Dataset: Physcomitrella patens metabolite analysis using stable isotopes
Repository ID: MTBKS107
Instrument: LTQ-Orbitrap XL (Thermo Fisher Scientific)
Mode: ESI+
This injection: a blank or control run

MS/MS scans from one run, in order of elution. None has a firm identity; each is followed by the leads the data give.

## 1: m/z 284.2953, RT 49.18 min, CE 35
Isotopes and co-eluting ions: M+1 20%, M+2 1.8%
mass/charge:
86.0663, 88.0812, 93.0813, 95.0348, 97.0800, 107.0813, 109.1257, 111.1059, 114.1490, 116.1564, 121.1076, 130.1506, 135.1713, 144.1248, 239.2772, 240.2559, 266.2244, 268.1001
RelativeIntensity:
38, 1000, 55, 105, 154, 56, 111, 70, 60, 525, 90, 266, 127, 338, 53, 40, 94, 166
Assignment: Ion formula probably C18H38NO+. Some main peaks are unassigned, so the spectrum may be mixed.

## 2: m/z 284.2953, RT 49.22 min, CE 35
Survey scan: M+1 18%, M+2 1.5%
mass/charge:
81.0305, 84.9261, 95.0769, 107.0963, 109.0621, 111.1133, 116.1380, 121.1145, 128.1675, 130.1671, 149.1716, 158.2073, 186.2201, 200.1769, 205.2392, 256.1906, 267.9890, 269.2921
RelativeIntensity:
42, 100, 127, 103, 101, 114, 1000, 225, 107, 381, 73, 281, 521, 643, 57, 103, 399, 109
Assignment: Ion formula probably C18H38NO+. Some main peaks are unassigned, so the spectrum may be mixed.

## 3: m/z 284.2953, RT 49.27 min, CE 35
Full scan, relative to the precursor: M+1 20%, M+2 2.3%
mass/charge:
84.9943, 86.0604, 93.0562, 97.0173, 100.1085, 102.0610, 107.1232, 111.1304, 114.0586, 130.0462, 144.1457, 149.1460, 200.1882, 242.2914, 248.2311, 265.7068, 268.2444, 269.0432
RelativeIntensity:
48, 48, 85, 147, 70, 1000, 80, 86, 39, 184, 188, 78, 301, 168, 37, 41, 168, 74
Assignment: Ion formula probably C18H38NO+. Some main peaks are unassigned, so the spectrum may be mixed.

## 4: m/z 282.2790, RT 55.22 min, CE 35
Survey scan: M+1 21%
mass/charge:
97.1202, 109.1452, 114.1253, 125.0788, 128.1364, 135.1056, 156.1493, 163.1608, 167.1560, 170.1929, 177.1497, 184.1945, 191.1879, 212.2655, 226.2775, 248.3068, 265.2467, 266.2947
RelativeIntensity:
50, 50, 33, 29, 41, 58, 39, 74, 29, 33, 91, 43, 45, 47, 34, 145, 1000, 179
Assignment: Ion formula probably C18H36NO+. A better scan would help confirm this. Some main peaks are unassigned, so the spectrum may be mixed.

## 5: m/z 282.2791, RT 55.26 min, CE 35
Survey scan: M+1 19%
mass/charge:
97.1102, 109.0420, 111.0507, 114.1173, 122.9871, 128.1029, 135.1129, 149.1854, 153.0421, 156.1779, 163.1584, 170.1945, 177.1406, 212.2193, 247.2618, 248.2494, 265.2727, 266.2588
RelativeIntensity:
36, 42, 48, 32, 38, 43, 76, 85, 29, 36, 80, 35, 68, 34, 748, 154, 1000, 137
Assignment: Ion formula probably C18H36NO+. A better scan would help confirm this. Some main peaks are unassigned, so the spectrum may be mixed.

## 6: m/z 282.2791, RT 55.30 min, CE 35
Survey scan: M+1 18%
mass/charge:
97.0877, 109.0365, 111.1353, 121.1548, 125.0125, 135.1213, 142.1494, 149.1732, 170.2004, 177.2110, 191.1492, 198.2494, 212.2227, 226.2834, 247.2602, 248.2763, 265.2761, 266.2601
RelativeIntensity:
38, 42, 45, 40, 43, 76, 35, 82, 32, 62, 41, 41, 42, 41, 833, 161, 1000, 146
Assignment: Ion formula probably C18H36NO+.

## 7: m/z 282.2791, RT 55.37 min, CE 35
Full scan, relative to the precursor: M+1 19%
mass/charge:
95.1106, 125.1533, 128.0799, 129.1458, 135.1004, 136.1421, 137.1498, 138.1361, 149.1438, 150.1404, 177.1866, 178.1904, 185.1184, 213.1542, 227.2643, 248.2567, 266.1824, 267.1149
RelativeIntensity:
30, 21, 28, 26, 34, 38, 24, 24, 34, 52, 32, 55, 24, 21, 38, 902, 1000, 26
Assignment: Ion formula probably C18H36NO+. Some main peaks are unassigned, so the spectrum may be mixed.

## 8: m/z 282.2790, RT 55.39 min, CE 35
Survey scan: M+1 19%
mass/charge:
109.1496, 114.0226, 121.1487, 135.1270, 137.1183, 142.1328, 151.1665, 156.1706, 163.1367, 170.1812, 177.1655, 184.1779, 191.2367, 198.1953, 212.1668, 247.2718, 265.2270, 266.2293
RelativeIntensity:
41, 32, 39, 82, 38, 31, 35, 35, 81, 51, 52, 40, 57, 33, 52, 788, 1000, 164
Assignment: Ion formula probably C18H36NO+. A better scan would help confirm this. Some main peaks are unassigned, so the spectrum may be mixed.

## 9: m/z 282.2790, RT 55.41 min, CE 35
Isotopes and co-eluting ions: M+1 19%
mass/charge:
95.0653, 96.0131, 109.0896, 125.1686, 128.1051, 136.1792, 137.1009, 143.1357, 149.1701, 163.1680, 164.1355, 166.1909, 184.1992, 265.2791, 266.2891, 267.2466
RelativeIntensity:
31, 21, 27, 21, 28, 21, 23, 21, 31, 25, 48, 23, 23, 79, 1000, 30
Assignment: Ion formula probably C18H36NO+. A better scan would help confirm this. Some main peaks are unassigned, so the spectrum may be mixed.

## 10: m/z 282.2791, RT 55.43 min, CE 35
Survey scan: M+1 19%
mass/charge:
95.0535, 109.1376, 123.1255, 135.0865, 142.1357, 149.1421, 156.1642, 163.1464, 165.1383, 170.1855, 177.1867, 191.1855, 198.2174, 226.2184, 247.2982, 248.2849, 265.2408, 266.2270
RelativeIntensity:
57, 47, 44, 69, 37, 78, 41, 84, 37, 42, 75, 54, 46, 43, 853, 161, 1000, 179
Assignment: Ion formula probably C18H36NO+. Some main peaks are unassigned, so the spectrum may be mixed.

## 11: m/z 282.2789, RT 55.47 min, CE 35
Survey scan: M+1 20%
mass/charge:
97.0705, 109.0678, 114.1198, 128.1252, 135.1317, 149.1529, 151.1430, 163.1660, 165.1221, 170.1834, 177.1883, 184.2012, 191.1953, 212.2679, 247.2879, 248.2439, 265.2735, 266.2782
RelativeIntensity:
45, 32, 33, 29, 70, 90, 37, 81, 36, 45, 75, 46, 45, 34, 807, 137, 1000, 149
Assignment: Ion formula probably C18H36NO+. A better scan would help confirm this. Some main peaks are unassigned, so the spectrum may be mixed.

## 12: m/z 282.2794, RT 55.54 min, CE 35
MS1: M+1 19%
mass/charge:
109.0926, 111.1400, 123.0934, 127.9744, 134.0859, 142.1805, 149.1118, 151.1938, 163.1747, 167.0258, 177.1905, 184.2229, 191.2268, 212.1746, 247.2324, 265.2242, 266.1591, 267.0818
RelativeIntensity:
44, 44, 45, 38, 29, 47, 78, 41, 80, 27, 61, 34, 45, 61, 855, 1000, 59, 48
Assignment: Ion formula probably C18H36NO+. A better scan would help confirm this. Some main peaks are unassigned, so the spectrum may be mixed.

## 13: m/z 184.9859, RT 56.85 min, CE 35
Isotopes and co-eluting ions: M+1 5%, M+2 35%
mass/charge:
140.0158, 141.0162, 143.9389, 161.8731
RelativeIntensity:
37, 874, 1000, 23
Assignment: Likely inorganic or metal-containing ion. A better scan would help confirm this.

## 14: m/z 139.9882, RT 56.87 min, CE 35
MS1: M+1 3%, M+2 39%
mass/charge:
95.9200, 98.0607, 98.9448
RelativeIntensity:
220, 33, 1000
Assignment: Likely inorganic or metal-containing ion.

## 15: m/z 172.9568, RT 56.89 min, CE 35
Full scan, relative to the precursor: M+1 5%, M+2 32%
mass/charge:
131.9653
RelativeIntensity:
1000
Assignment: Likely inorganic or metal-containing ion.

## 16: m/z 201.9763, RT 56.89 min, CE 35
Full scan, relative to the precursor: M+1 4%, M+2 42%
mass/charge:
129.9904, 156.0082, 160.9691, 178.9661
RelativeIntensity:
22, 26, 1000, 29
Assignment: Likely inorganic or metal-containing ion.

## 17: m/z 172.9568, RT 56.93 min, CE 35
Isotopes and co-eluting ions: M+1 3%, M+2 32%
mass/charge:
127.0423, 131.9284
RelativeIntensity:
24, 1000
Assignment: Likely inorganic or metal-containing ion.

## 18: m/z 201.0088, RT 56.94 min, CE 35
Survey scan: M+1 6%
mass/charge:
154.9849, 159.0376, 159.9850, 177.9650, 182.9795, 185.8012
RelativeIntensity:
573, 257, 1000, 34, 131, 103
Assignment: Likely inorganic or metal-containing ion.

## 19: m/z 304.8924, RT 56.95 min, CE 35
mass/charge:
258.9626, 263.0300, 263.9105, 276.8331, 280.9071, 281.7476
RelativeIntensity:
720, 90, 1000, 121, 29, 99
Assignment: Likely inorganic or metal-containing ion.

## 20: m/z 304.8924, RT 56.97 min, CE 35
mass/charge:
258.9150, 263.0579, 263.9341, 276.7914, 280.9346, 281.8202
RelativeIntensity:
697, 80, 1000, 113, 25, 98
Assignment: Likely inorganic or metal-containing ion.

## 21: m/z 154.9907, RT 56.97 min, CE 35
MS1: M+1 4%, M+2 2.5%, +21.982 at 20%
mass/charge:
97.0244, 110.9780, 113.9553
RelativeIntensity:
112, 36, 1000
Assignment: Likely inorganic or metal-containing ion.

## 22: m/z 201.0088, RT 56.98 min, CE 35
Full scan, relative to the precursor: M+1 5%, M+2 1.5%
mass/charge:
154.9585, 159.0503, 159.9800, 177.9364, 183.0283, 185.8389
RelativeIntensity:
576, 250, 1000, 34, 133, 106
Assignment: Likely inorganic or metal-containing ion.
